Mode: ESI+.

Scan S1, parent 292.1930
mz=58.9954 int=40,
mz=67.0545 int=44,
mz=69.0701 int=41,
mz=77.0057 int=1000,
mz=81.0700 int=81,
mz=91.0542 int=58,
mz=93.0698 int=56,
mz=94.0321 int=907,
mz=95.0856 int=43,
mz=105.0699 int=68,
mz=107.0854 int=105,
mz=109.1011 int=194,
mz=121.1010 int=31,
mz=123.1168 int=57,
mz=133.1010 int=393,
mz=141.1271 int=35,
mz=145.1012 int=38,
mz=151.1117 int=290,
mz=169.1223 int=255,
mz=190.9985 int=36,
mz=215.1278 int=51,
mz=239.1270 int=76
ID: Tentative composition C14H30NO3S+. A better scan would help confirm this. (p = 0.69). Eluted at 252 s.
Peak formulas, by exact mass: 169.1223 C10H17O2+ (loss of C4H13NOS); 151.1117 C10H15O+ (loss of C4H15NO2S); 133.1010 C10H13+ (loss of C4H17NO3S); 123.1168 C9H15+ (loss of C5H15NO3S); 109.1011 C8H13+ (loss of C6H17NO3S); 107.0854 C8H11+ (loss of C6H19NO3S); 105.0699 C8H9+ (loss of C6H21NO3S); 95.0856 C7H11+ (loss of C7H19NO3S); 94.0321 C2H8NOS+ (loss of C12H22O2); 93.0698 C7H9+ (loss of C7H21NO3S); 91.0542 C7H7+; 81.0700 C6H9+; 77.0057 C2H5OS+; 69.0701 C5H9+; 67.0545 C5H7+

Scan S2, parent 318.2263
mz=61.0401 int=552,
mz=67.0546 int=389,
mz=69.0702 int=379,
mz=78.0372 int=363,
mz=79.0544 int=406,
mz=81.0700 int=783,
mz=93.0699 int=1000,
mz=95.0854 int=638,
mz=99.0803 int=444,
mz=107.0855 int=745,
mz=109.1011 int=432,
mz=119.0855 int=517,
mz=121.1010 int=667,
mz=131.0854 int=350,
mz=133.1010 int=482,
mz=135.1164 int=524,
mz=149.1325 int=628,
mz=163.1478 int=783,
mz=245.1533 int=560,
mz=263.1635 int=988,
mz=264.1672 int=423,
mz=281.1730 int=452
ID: Likely formula C16H28O5 ([M+NH4]+, ion C16H32NO5+). (p = 0.78). Eluted at 252 s.
Peak formulas, by exact mass: 163.1478 C12H19+ (loss of C4H13NO5); 149.1325 C11H17+ (loss of C5H15NO5); 135.1164 C10H15+ (loss of C6H17NO5); 133.1010 C10H13+ (loss of C6H19NO5); 131.0854 C10H11+ (loss of C6H21NO5); 121.1010 C9H13+ (loss of C7H19NO5); 119.0855 C9H11+ (loss of C7H21NO5); 109.1011 C8H13+; 107.0855 C8H11+; 99.0803 C6H11O+; 95.0854 C7H11+; 93.0699 C7H9+; 81.0700 C6H9+; 79.0544 C6H7+; 69.0702 C5H9+; 67.0546 C5H7+

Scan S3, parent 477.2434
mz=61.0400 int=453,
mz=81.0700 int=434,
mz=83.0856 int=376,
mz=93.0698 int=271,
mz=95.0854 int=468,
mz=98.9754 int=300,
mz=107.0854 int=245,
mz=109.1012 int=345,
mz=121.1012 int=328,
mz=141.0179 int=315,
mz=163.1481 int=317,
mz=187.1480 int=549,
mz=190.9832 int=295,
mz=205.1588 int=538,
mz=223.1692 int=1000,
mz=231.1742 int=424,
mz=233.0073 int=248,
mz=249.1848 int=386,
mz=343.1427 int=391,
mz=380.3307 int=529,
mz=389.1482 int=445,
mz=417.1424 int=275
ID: Tentative composition C21H37N2O10+. Another ion of the same compound would help confirm this. (p = 0.63). Eluted at 252 s.
Peak formulas, by exact mass: 343.1427 C19H21NO5+•; 249.1848 C16H25O2+; 231.1742 C16H23O+; 223.1692 C14H23O2+; 205.1588 C14H21O+; 187.1480 C14H19+; 163.1481 C12H19+; 141.0179 C6H5O4+; 121.1012 C9H13+; 109.1012 C8H13+; 107.0854 C8H11+; 95.0854 C7H11+; 93.0698 C7H9+; 83.0856 C6H11+; 81.0700 C6H9+

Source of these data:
Source: Homo sapiens
MS platform: Q Exactive
Study design: Urine from children with or without type 1 diabetes and with normal weight or overweight was profiled by untargeted LC-MS/MS. The dataset served as a test set for Ion Identity Molecular Networking. Solvent blanks were included.
This injection: clinical group: no diabetes, overweight; material: urine; method: C18 RP-UHPLC, positive mode, Q Exactive
Study: IIN - Seed Urine Data
